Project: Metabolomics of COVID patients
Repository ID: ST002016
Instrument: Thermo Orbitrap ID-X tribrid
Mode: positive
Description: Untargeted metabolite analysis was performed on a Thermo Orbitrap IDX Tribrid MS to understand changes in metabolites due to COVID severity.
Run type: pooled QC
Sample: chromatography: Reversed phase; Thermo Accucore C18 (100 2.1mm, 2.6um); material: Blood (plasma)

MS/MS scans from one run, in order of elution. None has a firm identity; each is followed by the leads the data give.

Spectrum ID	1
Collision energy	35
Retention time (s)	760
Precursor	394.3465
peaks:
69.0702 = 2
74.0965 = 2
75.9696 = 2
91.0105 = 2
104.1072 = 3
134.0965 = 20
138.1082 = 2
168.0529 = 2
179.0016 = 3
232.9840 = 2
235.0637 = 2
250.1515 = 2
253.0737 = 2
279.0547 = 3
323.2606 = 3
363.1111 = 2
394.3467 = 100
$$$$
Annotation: Likely formula C28H43N ([M+H]+, ion C28H44N+). This scan alone may not settle the call. (p = 0.76).
Candidates for C28H43N [M+H]+, with the chance of each: DODPA, CC(C)(C)CC(C)(C)c1ccc(Nc2ccc(C(C)(C)CC(C)(C)C)cc2)cc1: 0.30; CCCCCC(C)(C)c1ccc(Nc2ccc(C(C)(C)CCCCC)cc2)cc1: 0.11; CCC(C)(C)C(C)(C)c1ccc(Nc2ccc(C(C)(C)C(C)(C)CC)cc2)cc1: 0.04; other: 0.55
Peak formulas, by exact mass: 69.0702: C5H9+; 74.0965: C4H12N+; 134.0965: C9H12N+; 323.2606: C23H33N+•; 394.3467: C28H44N+ (precursor)

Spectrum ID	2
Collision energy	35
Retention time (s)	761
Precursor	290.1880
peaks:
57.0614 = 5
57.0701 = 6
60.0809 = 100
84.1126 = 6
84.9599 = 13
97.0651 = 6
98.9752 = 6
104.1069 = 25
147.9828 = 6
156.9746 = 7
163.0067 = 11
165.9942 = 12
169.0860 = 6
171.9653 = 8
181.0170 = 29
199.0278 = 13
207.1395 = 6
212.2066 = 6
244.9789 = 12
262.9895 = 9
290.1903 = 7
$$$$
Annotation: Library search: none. Ranked ion formulas (unconfirmed): C14H29NO3P+ (33% of fragment height). Fragments with one fitting formula: 104.1069 C5H14NO+, 97.0651 C6H9O+, 60.0809 C3H10N+, 57.0701 C4H9+. Possible markers: 104.1069 (choline).

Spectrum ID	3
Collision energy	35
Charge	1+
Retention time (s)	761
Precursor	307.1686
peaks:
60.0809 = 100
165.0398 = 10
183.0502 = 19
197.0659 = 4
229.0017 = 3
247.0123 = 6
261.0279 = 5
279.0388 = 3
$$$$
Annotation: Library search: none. Ranked ion formulas (unconfirmed): C13H27N2O4S+ (33% of fragment height). Fragments with one fitting formula: 60.0809 C3H10N+.

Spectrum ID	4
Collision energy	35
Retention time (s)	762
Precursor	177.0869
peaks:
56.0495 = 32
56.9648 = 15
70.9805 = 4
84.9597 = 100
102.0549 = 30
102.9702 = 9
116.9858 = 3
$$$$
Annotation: Composition C6H13N2O4+; not identified further. Much of the strong signal is not assigned to this ion.

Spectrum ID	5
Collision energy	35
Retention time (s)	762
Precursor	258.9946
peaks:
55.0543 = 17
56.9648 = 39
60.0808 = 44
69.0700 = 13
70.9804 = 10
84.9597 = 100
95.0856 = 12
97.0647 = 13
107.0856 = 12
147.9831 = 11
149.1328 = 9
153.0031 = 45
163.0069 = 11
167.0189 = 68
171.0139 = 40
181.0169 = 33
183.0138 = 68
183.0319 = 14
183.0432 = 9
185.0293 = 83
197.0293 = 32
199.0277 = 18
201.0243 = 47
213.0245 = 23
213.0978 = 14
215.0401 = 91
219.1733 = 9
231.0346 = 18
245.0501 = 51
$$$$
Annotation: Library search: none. Formula: undetermined. Fragments with one fitting formula: 55.0543 C4H7+.

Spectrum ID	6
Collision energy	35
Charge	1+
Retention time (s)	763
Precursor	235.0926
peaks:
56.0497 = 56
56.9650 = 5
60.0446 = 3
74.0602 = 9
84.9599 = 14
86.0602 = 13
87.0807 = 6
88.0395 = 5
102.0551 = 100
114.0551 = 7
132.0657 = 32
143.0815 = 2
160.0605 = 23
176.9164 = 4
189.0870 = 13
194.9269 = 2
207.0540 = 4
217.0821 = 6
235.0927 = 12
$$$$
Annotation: Tentatively Ethylenediaminetriacetic acid, O=C(O)CNCCN(CC(=O)O)CC(=O)O (C8H14N2O6, [M+H]+). Likely class: Carboxylic acids and derivatives. (p = 0.70).
Candidates for C8H14N2O6 [M+H]+, with the chance of each: Ethylenediaminetriacetic acid, O=C(O)CNCCN(CC(=O)O)CC(=O)O: 0.70; other: 0.30
Peak formulas, by exact mass: 56.0497: C3H6N+ (loss of C5H9NO6); 74.0602: C3H8NO+ (loss of C5H7NO5); 86.0602: C4H8NO+ (loss of C4H7NO5); 87.0807: C5H11O+ (loss of C3H4N2O5); 88.0395: C3H6NO2+ (loss of C5H9NO4); 102.0551: C4H8NO2+ (loss of C4H7NO4); 114.0551: C5H8NO2+ (loss of C3H7NO4); 132.0657: C5H10NO3+ (loss of C3H5NO3); 160.0605: C6H10NO4+ (loss of C2H5NO2); 189.0870: C7H13N2O4+ (loss of CH2O2); 217.0821: C8H13N2O5+ (loss of H2O); 235.0927: C8H15N2O6+ (precursor)

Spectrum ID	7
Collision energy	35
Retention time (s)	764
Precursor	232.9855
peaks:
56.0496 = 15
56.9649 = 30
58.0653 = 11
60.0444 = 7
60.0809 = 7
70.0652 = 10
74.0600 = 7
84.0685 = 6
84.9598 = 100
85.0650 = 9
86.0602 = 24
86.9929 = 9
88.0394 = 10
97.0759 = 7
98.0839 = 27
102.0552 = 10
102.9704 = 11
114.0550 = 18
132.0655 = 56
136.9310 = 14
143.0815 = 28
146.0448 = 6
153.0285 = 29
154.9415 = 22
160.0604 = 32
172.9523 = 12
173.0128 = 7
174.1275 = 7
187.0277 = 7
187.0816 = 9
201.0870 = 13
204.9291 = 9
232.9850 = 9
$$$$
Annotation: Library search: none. Formula: undetermined. Losses from the precursor: SO3 to 153.0285.

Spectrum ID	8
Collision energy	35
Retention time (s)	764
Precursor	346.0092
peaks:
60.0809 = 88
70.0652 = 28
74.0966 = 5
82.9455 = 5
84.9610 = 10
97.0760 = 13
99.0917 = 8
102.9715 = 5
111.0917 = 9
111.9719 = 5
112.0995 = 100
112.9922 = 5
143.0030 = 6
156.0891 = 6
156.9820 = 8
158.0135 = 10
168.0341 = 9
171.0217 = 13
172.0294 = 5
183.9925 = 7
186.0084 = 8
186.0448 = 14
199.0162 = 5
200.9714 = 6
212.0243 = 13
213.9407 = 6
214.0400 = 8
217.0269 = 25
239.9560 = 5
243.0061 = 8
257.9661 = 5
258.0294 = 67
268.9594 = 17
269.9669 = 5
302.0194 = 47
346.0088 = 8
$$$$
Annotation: Probably not a sample metabolite as such: iron adduct ion, FeC10H14N2O8+. (p = 0.83)
